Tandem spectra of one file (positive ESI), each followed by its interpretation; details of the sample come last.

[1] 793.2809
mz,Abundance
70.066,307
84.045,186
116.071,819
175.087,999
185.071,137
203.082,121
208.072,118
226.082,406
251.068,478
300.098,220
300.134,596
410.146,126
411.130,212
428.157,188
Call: By mass alone: 116.071 C5H10NO2+. Formula: undetermined. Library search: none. Observed at 7.5 min.

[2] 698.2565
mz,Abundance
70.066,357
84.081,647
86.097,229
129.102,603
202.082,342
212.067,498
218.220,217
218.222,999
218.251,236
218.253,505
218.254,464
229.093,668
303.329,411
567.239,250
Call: By mass alone: 86.097 C5H12N+. Formula: undetermined. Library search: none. Observed at 7.5 min.

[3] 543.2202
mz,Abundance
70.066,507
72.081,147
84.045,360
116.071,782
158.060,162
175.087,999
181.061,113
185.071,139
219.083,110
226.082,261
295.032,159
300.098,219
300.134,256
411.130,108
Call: By mass alone: 116.071 C5H10NO2+. Formula: undetermined. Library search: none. Observed at 7.5 min.

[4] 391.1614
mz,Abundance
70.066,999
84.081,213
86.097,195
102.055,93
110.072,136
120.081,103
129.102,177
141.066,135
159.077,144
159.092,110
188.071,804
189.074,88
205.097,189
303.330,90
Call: By mass alone: 159.092 C10H11N2+, 159.077 C6H11N2O3+, 141.066 C6H9N2O2+, 120.081 C8H10N+, 110.072 C5H8N3+, 102.055 C4H8NO2+. Formula: undetermined. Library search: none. Observed at 7.6 min.

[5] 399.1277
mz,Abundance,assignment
70.066,108,C4H8N+
84.081,69,C5H10N+
86.097,352,C5H12N+
120.081,173,C8H10N+
129.102,47,
166.086,140,C9H12NO2+
173.092,50,C7H13N2O3+
187.054,51,
201.087,117,C8H13N2O4+
279.085,104,C13H12N4NaO2+
286.176,118,
303.330,59,
356.122,69,C16H19N3NaO5+
399.128,999,precursor
Call: [M+Na]+ of C17H20N4O6; probably Riboflavin, Cc1cc2nc3c(=O)[nH]c(=O)nc-3n(CC(O)C(O)C(O)CO)c2cc1C or a near isomer. This scan alone may not settle the call. Confidence 0.71. Observed at 7.5 min.
Candidates for C17H20N4O6 [M+Na]+, with the chance of each: 43% Riboflavin, Cc1cc2nc3c(=O)[nH]c(=O)nc-3n(CC(O)C(O)C(O)CO)c2cc1C; 9% Cc1cc2nc(-c3nnco3)c(=O)n(CC(O)C(O)C(O)CO)c2cc1C; 7% Cc1cc(CC(O)C(O)C(O)CO)c2nc3[nH]c(=O)[nH]c(=O)c3nc2c1C; 4% Cc1cc2nc3[nH]c(=O)n(CC(O)C(O)C(O)CO)c(=O)c3nc2cc1C; 3% Cc1cc2nc3c(=O)[nH]c(=O)[nH]c3nc2cc1CCC(O)C(O)C(O)CO; 34% something else

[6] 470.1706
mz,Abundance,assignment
60.045,970,C2H6NO+
70.066,106,C4H8N+
115.050,238,C4H7N2O2+
120.081,173,C8H10N+
157.061,394,C6H9N2O3+
166.086,299,C9H12NO2+
167.045,107,C7H7N2O3+
174.087,135,C6H12N3O3+
184.072,105,C7H10N3O3+
185.056,348,C7H9N2O4+
202.082,999,C7H12N3O4+
206.064,136,C11H12NOS+
269.095,153,C12H17N2O3S+
288.065,110,
Call: C19H28N5O7S+; most likely C19H27N5O7S as [M+H]+. No structure assigned. Class: Polypeptides. Confidence 0.75. Observed at 7.4 min.
Candidates for C19H27N5O7S [M+H]+, with the chance of each: 8% NC(=O)CC(NC(=O)C(N)CO)C(=O)NC(CS)C(=O)NC(Cc1ccccc1)C(=O)O (in silico); 4% NC(=O)CC(N)C(=O)NC(CO)C(=O)NC(CS)C(=O)NC(Cc1ccccc1)C(=O)O (in silico); 88% something else

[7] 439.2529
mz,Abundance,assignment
70.066,157,C4H8N+
84.081,93,C5H10N+
86.097,70,C5H12N+
110.072,81,C5H8N3+
142.048,281,C4H9NNaO3+
306.215,69,C15H29N3NaO2+
322.210,67,C15H29N3NaO3+
324.189,102,C14H27N3NaO4+
350.205,89,C16H29N3NaO4+
365.036,55,
368.215,831,C16H31N3NaO5+
369.219,107,
395.226,52,C17H32N4NaO5+
439.253,999,precursor
Call: Best ion formula, uncertain: C19H36N4NaO6+. This ion alone may not settle the call. Confidence 0.74. Observed at 7.5 min.

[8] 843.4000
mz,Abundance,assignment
70.066,542,C4H8N+
129.102,199,
146.060,404,C9H8NO+
147.113,186,C6H15N2O2+
157.097,176,C7H13N2O2+
174.055,309,C10H8NO2+
191.082,348,C10H11N2O2+
226.082,595,C9H12N3O4+
226.155,276,C11H20N3O2+
243.109,189,C9H15N4O4+
244.166,999,C11H22N3O3+
416.157,280,
428.250,241,
843.400,416,precursor
Call: Best ion formula, uncertain: C38H55N10O12+. This ion alone may not settle the call. Confidence 0.64. Observed at 7.4 min.

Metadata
Species: Vipera
MS platform: Q Exactive HF
Preparation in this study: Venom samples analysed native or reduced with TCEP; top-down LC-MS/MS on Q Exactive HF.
Material: venom
Treatment: reduced with TCEP
Dataset: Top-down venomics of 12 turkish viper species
Keywords: Venom, Top-down proteomics, Top-down venomics
